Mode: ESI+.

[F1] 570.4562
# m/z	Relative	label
97.1014	5.7	C7H13+
117.0899	5.7	C6H13O2+
133.0855	70.7	C6H13O3+
134.0879	9.3
177.1102	65.4
178.1137	5.9
183.2085	20.0	C13H27+
187.0933	13.8
221.1355	20.3
227.2320	10.5
265.1593	8.0
271.2603	19.8	C17H35O2+
283.1724	12.1
283.2586	6.7
311.2941	14.1	C20H39O2+
315.2838	11.4
327.1989	8.3	C14H31O8+
371.2271	29.3	C16H35O9+ loss of C13H29N
372.2285	5.8
553.4271	18.8	C29H61O9+ loss of NH3
554.4319	9.9	C28H60NO9+ loss of CH4
568.4159	100.0
Interpretation: Ion C29H64NO9+, likely [M+NH4]+ of C29H60O9; structure open. Confidence 0.96. RT 9.2 min.
Structure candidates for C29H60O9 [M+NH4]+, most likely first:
0.28 CCCCCCCCCCCCCOCCOCCOCCOCCOCCOCCOCCOCCO
0.10 CC(C)CCCCCCCCCCOCCOCCOCCOCCOCCOCCOCCOCCO
0.62 not listed

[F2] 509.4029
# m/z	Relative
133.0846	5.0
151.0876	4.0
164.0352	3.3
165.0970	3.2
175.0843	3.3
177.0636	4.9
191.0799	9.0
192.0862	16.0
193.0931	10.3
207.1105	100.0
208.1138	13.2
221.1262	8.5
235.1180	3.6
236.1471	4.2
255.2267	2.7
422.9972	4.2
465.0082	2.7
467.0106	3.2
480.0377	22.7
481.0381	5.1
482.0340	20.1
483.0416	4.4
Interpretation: Best ion formula, uncertain: C27H57O8+. A better scan would help confirm this. Much of the strong signal is not assigned to this ion. RT 9.2 min.

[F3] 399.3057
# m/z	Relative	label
311.2914	55.5	C20H39O2+ loss of CH5NaO3
312.2939	14.9
341.2998	2.6
399.3057	100.0	precursor
Interpretation: Tentatively 2-[2-[2-(2-tridecan-7-yloxyethoxy)ethoxy]ethoxy]ethanol, CCCCCCC(CCCCCC)OCCOCCOCCOCCO or a related isomer (C21H44O5, [M+Na]+). Another ion of the same compound would help confirm this. Confidence 0.52. RT 9.2 min.

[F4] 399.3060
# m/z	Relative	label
311.2911	20.9	C20H39O2+ loss of CH5NaO3
312.2937	5.7
399.3053	100.0	precursor
Interpretation: Tentatively 2-[2-[2-(2-tridecan-7-yloxyethoxy)ethoxy]ethoxy]ethanol, CCCCCCC(CCCCCC)OCCOCCOCCOCCO or a related isomer (C21H44O5, [M+Na]+). Another ion of the same compound would help confirm this. Confidence 0.52. RT 9.2 min.

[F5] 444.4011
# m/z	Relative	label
311.2911	100.0	C20H39O2+ loss of C6H15NO2
312.2939	25.6
313.2980	5.9
444.3989	16.5
Interpretation: Best ion formula, uncertain: C26H54NO4+. Confidence 0.68. RT 9.4 min.
Structure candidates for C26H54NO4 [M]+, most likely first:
0.11 CCCCCCCCCCCCCCCCCC(=O)OCC[N+](C)(C)CCOCCO (in silico)
0.89 not listed

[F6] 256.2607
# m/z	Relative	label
102.0900	10.6	C5H12NO+ loss of C11H22
116.1056	4.6	C6H14NO+ loss of C10H20
256.2603	100.0	precursor
Interpretation: Ion C16H34NO+, likely [M+H]+ of C16H33NO; structure open. Confidence 1.00. RT 9.5 min.
Structure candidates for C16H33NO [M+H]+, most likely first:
0.13 N-methylpentadecanamide, CCCCCCCCCCCCCCC(=O)NC
0.11 N,N-dimethyltetradecanamide, CCCCCCCCCCCCCC(=O)N(C)C
0.76 not listed

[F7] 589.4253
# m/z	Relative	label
133.0850	5.2
177.1054	9.4
213.1118	5.1	C11H17O4+
589.4249	100.0	precursor
Interpretation: Best ion formula, uncertain: C32H61O9+. A better scan would help confirm this. Confidence 0.78. RT 9.7 min.
Structure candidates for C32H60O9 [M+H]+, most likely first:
0.16 C=C(C)C(=O)OCCOCCOCCOCCOCCOCCOC(=O)CCCCCCCCCCCCCCC
0.84 not listed

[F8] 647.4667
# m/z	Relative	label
133.0853	15.8	C6H13O3+
144.0753	9.6
166.0880	5.7
177.1103	11.5
188.0987	4.9
210.1126	4.4
221.1413	5.7
289.1604	4.4
309.1891	2.3	C14H29O7+
333.1920	3.8
377.2149	7.3	C16H34NaO8+
419.2234	2.8	C18H36NaO9+
421.2292	5.9
422.2396	2.4
479.2472	2.5
507.2824	2.3
613.3315	2.4
647.4688	100.0	precursor
Interpretation: Ion C33H68NaO10+, likely [M+Na]+ of C33H68O10; structure open. A better scan would help confirm this. Confidence 0.71. RT 10.0 min.
Structure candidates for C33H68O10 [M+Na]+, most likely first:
0.15 CCCCCCCCCCCCCCCOCCOCCOCCOCCOCCOCCOCCOCCOCCO
0.06 CCCCCCCCCCCCOCC(C)OCC(C)OCC(C)OCCOCCOCCOCCOCCOCCO
0.05 CCCCCCCCCCCCCOCCOCCOCCOCCOCCOCCOCCOCCOCCOCC
0.74 not listed

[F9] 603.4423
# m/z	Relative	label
133.0856	2.3
134.0889	0.6
144.0750	1.3
166.0868	1.0
177.1102	2.0
188.0987	0.6
221.1318	0.7
265.1622	0.5	C12H25O6+
289.1546	0.6
333.1838	1.5
347.1603	0.7
377.2132	1.4	C16H34NaO8+
421.2383	0.7	C18H38NaO9+ loss of C13H26
471.3263	0.5	C24H48NaO7+ loss of C7H16O2
569.3082	0.5
603.4421	100.0	precursor
Interpretation: Ion C31H64NaO9+, likely [M+Na]+ of C31H64O9; structure open. Confidence 0.76. RT 10.0 min.
Structure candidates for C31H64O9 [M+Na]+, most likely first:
0.28 CCCCCCCCCCCCCCCOCCOCCOCCOCCOCCOCCOCCOCCO
0.16 CCCCCCCCCCCCCOCCOCCOCCOCCOCCOCCOCCOCCOCC
0.04 CCCCCCCCCCCCOCC(C)OCC(C)OCC(C)OCCOCCOCCOCCOCCO
0.52 not listed

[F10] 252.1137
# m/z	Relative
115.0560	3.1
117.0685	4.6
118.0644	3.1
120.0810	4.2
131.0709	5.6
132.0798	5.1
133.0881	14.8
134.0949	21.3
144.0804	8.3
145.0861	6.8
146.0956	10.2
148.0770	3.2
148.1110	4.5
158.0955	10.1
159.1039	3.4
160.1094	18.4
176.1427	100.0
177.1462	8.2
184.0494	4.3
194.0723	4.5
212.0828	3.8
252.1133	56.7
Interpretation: Tentative formulas, best first: C14H19ClNO+ (score 0.16, explains 76%). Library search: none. RT 14.2 min.

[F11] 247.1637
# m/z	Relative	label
107.0601	9.5	C6H7N2+ loss of C6H12N4
124.0867	100.0	C6H10N3+ loss of C6H9N3
125.0886	5.6
148.0850	29.6	C8H10N3+ loss of C4H9N3
149.0865	3.8
165.1107	11.2
166.1142	2.1
189.1105	5.4
206.1354	2.2
Interpretation: Best ion formula, uncertain: C12H19N6+. Confidence 0.74. RT 14.3 min.

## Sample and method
Organism listed for the study: Homo sapiens
Instrument: maXis
Preparation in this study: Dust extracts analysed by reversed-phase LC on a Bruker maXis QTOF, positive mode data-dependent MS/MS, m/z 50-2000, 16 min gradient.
Material: child mattress dust
Health: no asthma
Data set: Mattress Dust
